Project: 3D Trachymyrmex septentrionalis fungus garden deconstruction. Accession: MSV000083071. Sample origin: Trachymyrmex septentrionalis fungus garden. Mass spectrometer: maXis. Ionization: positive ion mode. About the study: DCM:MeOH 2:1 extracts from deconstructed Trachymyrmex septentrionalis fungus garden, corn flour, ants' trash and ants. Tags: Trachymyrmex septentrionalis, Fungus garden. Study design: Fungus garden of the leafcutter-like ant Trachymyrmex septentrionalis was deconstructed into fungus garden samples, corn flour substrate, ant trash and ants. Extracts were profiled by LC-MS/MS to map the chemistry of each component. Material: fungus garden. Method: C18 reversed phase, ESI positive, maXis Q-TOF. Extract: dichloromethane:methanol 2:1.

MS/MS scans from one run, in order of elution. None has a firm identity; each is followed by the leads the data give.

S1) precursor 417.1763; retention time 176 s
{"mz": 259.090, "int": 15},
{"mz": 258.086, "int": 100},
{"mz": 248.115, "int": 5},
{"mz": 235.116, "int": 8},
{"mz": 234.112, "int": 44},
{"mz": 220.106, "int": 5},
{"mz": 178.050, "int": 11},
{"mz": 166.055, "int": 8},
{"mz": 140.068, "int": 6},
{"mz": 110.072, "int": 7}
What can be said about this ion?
Tentative composition C20H25N4O6+. Confidence 0.66.
Peak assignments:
  m/z 258.086 C10H14N2O6+•
  m/z 248.115 C10H18NO6+
  m/z 234.112 C13H16NO3+
  m/z 178.050 C9H8NO3+
  m/z 110.072 C5H8N3+

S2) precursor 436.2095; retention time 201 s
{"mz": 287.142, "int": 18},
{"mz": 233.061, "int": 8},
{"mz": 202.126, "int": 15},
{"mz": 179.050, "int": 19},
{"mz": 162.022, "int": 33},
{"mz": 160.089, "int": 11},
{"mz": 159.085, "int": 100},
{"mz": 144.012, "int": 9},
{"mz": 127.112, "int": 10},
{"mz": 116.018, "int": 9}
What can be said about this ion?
Tentatively Glutamyl-S-(C8H17O)-cysteinylglycine, CCCCCCCC(O)SCC(NC(=O)CCC(N)C(=O)O)C(=O)NCC(=O)O or a related isomer (C18H33N3O7S, [M+H]+). Confidence 0.51.
Peak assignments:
  m/z 287.142 C13H23N2O3S+
  m/z 202.126 C10H20NOS+
  m/z 162.022 C5H8NO3S+
  m/z 159.085 C8H15OS+
  m/z 144.012 C5H6NO2S+
  m/z 127.112 C8H15O+
  m/z 116.018 C4H6NOS+

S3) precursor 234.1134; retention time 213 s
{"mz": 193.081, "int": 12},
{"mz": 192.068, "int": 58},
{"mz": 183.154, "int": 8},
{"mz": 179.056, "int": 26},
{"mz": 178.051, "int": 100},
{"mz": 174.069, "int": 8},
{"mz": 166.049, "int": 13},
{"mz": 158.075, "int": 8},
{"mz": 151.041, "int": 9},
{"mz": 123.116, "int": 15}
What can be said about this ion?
C13H16NO3+; most likely C13H15NO3 as [M+H]+. No structure assigned. This scan alone may not settle the call. Confidence 0.76.
Peak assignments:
  m/z 178.051 C9H8NO3+ loss of C4H8
  m/z 166.049 C8H8NO3+ loss of C5H8

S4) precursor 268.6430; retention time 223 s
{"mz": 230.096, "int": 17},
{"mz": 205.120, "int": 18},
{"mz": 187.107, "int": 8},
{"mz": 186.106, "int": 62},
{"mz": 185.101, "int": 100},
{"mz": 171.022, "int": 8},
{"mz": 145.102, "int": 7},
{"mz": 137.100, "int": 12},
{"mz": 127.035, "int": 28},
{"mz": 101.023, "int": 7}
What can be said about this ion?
Unassigned.

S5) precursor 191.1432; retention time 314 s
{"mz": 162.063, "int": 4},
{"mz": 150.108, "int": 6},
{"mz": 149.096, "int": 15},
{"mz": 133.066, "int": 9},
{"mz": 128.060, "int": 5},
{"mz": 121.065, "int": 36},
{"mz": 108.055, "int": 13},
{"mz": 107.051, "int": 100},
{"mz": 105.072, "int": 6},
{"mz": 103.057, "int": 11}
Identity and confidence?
Tentative composition C13H19O+. This ion alone may not settle the call. Some main peaks are unassigned, so the spectrum may be mixed.

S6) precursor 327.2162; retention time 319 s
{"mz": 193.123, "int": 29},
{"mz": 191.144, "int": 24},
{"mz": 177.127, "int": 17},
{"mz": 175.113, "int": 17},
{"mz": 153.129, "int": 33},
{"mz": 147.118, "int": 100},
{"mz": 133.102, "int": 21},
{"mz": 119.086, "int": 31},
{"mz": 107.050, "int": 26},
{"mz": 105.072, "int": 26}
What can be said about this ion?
C18H31O5+; most likely C18H30O5 as [M+H]+. No structure assigned. Confidence 0.75.
Peak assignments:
  m/z 193.123 C12H17O2+
  m/z 191.144 C13H19O+
  m/z 177.127 C12H17O+
  m/z 175.113 C12H15O+
  m/z 153.129 C10H17O+
  m/z 147.118 C11H15+
  m/z 133.102 C10H13+
  m/z 119.086 C9H11+
  m/z 107.050 C7H7O+

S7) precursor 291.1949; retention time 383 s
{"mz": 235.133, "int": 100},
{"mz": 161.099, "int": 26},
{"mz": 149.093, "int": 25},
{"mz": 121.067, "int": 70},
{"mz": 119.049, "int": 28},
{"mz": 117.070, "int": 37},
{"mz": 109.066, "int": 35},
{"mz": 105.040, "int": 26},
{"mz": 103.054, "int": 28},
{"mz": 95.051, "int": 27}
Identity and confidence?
The ion is C18H27O3+. Some main peaks are unassigned, so the spectrum may be mixed.

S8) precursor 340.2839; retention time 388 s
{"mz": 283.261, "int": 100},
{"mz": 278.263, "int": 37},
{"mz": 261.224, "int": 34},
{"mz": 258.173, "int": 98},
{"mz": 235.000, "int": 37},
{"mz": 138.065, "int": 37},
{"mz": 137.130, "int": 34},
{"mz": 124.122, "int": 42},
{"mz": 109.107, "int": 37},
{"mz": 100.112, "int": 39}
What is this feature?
Tentative composition C20H38NO3+. Some main peaks are unassigned, so the spectrum may be mixed.

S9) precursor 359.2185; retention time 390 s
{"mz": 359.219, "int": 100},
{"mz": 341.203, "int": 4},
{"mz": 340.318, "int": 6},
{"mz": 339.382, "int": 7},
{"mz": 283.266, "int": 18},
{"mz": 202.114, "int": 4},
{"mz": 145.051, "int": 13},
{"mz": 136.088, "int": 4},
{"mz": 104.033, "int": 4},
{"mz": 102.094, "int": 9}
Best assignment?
No annotation.

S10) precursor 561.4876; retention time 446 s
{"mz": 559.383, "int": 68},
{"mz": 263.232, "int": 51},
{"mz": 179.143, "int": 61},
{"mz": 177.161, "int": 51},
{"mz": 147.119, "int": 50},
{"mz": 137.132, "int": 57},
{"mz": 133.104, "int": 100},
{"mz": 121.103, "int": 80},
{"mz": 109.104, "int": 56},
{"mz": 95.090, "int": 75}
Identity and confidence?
Tentative composition C36H65O4+. Some main peaks are unassigned, so the spectrum may be mixed.

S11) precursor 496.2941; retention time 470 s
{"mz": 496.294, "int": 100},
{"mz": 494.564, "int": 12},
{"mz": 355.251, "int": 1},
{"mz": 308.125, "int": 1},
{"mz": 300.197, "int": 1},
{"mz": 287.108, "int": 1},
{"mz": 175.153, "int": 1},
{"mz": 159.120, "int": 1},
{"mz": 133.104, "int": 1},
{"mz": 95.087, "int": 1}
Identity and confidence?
Tentative composition C28H44NNaO3P+. This ion alone may not settle the call.

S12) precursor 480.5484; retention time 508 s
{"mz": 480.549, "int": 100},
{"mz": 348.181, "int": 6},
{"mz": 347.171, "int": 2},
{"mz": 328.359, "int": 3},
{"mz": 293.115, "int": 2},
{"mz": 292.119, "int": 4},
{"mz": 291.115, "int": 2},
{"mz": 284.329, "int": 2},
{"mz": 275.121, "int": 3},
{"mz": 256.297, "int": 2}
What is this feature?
Tentative composition C33H70N+. This scan alone may not settle the call.

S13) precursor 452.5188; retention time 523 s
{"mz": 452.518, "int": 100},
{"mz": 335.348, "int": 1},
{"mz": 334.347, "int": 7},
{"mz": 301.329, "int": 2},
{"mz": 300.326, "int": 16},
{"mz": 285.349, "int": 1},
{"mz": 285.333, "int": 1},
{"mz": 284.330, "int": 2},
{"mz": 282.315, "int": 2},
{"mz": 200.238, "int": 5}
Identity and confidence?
Tentative composition C31H66N+.

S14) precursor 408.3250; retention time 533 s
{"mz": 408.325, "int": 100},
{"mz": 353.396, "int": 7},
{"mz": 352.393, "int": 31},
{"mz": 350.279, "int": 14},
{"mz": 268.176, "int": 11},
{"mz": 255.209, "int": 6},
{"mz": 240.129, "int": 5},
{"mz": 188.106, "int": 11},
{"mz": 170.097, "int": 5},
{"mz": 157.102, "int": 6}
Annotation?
Low-mass fragments fit 170.097 C12H12N+, 157.102 C12H13+.

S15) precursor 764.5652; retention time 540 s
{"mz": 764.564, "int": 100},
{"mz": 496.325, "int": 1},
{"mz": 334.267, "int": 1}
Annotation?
C42H79NNaO9+; most likely C42H79NO9 as [M+Na]+. No structure assigned. This scan alone may not settle the call. Confidence 0.77.
Peak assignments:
  m/z 764.564 C42H79NNaO9+ (precursor)
  m/z 334.267 C25H34+•

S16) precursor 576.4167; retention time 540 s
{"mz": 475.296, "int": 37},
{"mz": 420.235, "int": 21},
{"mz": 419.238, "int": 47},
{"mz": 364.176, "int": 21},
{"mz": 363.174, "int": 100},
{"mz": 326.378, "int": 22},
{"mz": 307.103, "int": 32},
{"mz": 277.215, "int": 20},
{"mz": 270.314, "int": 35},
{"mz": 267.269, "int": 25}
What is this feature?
Unassigned.

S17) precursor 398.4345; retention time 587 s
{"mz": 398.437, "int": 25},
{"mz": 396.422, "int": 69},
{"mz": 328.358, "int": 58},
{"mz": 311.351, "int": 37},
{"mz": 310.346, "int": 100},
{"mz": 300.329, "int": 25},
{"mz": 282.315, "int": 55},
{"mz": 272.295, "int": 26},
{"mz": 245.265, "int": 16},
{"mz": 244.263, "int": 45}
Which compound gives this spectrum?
Tentative composition C26H56NO+. This scan alone may not settle the call. Confidence 0.85.
Peak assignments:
  m/z 398.437 C26H56NO+ (precursor)
  m/z 328.358 C21H46NO+ loss of C5H10
  m/z 310.346 C21H44N+ loss of C5H12O
  m/z 300.329 C19H42NO+ loss of C7H14
  m/z 282.315 C19H40N+
  m/z 272.295 C17H38NO+
  m/z 244.263 C15H34NO+

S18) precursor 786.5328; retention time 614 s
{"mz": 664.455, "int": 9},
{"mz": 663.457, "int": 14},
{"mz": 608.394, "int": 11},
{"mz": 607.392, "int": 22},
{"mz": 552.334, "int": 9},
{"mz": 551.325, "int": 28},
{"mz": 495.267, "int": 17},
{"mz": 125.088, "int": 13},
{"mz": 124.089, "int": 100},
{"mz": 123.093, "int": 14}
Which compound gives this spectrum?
Low-mass fragments fit 123.093 C7H11N2+.

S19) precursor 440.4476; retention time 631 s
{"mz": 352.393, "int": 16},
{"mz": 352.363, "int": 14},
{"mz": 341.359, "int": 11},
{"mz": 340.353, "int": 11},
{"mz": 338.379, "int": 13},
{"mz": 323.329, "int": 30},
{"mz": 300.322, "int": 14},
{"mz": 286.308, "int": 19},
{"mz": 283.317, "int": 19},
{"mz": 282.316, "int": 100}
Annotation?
Tentative composition C28H58NO2+. This scan alone may not settle the call. Confidence 0.82.
Peak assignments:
  m/z 352.393 C24H50N+ loss of C4H8O2
  m/z 338.379 C23H48N+
  m/z 282.316 C19H40N+

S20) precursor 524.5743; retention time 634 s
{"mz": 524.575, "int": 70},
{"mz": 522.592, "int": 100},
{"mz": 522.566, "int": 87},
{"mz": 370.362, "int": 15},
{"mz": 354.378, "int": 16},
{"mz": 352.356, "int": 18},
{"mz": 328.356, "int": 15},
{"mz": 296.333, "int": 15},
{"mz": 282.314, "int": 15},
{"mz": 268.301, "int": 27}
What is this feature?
Tentative composition C35H74NO+.

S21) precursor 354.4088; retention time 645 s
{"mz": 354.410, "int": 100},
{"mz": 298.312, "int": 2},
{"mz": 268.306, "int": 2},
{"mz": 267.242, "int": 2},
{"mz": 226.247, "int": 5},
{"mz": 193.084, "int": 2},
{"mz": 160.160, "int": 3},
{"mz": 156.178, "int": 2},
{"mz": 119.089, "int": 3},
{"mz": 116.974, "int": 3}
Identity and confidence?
Tentative composition C24H52N+.

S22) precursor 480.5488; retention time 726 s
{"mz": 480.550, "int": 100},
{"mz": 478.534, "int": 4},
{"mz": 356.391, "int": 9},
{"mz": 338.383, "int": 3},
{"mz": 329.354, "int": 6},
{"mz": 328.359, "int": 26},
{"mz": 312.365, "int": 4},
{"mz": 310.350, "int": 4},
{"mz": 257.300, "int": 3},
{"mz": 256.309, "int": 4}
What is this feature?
Tentative composition C33H70N+.

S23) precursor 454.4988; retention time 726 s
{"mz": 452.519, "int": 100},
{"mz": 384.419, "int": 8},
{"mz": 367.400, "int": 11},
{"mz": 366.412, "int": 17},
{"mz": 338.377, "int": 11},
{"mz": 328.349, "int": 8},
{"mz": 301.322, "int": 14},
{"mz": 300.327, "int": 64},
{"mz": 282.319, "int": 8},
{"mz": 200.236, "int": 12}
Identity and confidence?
Tentative composition C30H64NO+. This scan alone may not settle the call.
